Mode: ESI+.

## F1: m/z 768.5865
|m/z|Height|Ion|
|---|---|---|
|768.587|41|C44H83NO7P+ precursor|
|766.569|3||
|729.486|3||
|725.507|2||
|712.529|2||
|711.523|7||
|710.519|24||
|709.512|52|C41H74O7P+ (loss of C3H9N)|
|707.491|2||
|631.509|2||
|628.533|2||
|627.533|4||
|625.512|2||
|606.554|2||
|605.549|2||
|603.531|1||
|586.526|3||
|585.522|8|C39H69O3+|
|564.542|8||
|563.540|18|C37H71O3+|
|185.077|4||
|184.073|100|C5H15NO4P+|
|164.991|2||
|164.009|7||
|146.982|17||
|125.001|2||
|120.966|4||
|86.098|4||
ID: Ion formula probably C44H83NO7P+. A better scan would help confirm this. Eluted at 13.2 min.

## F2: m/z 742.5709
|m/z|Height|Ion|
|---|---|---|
|742.571|26|C42H81NO7P+ precursor|
|740.547|3||
|703.469|3||
|697.484|2||
|685.505|3||
|684.502|15||
|683.498|39|C39H72O7P+ (loss of C3H9N)|
|682.490|2||
|681.487|4||
|605.550|7|C39H73O4+|
|604.537|2||
|603.533|9|C39H71O4+|
|601.523|2||
|599.500|2||
|577.522|1||
|560.523|1||
|559.504|4||
|539.536|1||
|538.529|6||
|537.521|12|C35H69O3+|
|535.507|2||
|265.250|2||
|239.235|1||
|185.078|1||
|184.073|100|C5H15NO4P+|
|164.009|4||
|146.981|13||
|86.098|2||
ID: Probably PC O-34:3, C42H80NO7P, as [M+H]+. Eluted at 13.2 min.

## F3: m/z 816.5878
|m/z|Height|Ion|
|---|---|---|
|816.590|23|C46H84NNaO7P+ precursor|
|814.632|2||
|812.599|3||
|761.548|2||
|760.534|3||
|759.525|10|C43H77NaO7P+ (loss of C3H7N)|
|758.517|13|C43H76NaO7P+•|
|757.516|25||
|748.504|1||
|636.549|2||
|635.534|4||
|634.527|3||
|633.516|6||
|627.535|1||
|615.568|3||
|614.556|1||
|613.549|1||
|612.533|1||
|611.541|3||
|605.553|1||
|546.241|1||
|339.297|2||
|264.267|1||
|207.998|3||
|185.075|4||
|184.073|100||
|146.981|13|C2H5NaO4P+|
|97.098|1||
ID: Ion formula probably C46H84NNaO7P+. Eluted at 13.2 min.

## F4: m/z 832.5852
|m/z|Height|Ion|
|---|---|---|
|832.584|45|C48H83NO8P+ precursor|
|776.595|17|C46H83NO6P+ (loss of C2O2)|
|775.527|14|C45H76O8P+ (loss of C3H7N)|
|774.605|5||
|774.518|18|C45H75O8P+•|
|773.507|32|C45H74O8P+ (loss of C3H9N)|
|772.611|6||
|771.535|4||
|769.595|5||
|769.483|4||
|768.591|11||
|768.504|5||
|709.514|11|C41H74O7P+|
|697.517|10||
|653.596|8||
|652.595|10||
|651.523|10||
|650.522|8||
|649.517|41||
|639.450|4|C40H64O4P+|
|638.438|6||
|629.540|6||
|627.528|5||
|361.277|4||
|341.300|4||
|184.074|100||
|146.980|13||
|86.118|6||
ID: Ion formula probably C48H83NO8P+. A better scan would help confirm this. Eluted at 13.2 min.

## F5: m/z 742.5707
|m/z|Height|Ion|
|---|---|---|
|742.571|22|C42H81NO7P+ precursor|
|740.551|2||
|703.471|2||
|685.506|3||
|684.500|12||
|683.497|33|C39H72O7P+ (loss of C3H9N)|
|682.481|1||
|681.484|3||
|605.548|5|C39H73O4+|
|605.487|1||
|604.539|2||
|603.535|6|C39H71O4+|
|601.521|2||
|577.514|1||
|559.502|3||
|538.527|4||
|537.522|13|C35H69O3+|
|535.504|1||
|463.217|1||
|185.077|3||
|184.073|100|C5H15NO4P+|
|164.009|2||
|146.982|12||
|124.999|1||
|86.099|1||
|85.102|1||
ID: Probably PC O-34:3, C42H80NO7P, as [M+H]+. Eluted at 13.2 min.

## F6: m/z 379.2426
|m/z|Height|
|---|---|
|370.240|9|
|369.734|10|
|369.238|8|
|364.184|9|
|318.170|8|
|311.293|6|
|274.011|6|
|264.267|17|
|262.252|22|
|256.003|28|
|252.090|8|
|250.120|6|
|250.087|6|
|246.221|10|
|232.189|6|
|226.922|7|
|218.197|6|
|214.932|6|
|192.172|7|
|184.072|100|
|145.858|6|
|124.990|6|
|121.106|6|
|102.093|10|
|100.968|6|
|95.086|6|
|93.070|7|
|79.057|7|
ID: Low-mass fragments fit 93.070 C7H9+. Formula: undetermined. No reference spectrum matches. Eluted at 13.3 min.

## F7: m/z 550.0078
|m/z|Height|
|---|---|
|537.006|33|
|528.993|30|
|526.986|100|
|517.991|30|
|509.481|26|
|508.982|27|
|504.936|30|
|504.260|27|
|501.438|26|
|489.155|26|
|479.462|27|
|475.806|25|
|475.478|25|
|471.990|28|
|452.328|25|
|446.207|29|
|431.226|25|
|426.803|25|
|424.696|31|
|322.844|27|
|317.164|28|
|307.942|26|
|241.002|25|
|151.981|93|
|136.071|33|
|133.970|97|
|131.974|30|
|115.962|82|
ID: Reads as inorganic or metal-containing ion. A better scan would help confirm this. Eluted at 13.6 min.

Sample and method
Organism or sample type: Homo sapiens
Instrument: maXis
Study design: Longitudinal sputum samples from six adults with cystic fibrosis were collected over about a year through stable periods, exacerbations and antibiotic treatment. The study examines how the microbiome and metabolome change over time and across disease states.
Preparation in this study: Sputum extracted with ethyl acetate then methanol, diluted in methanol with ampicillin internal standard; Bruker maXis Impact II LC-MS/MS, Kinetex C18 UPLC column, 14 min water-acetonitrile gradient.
Sample: clinical group: cystic fibrosis; material: sputum; method: Bruker maXis Impact II, C18 reversed-phase LC-MS/MS; extract: ethyl acetate and methanol
Project: Longitudinal CF Sputum Samples
Keywords: Cystic Fibrosis
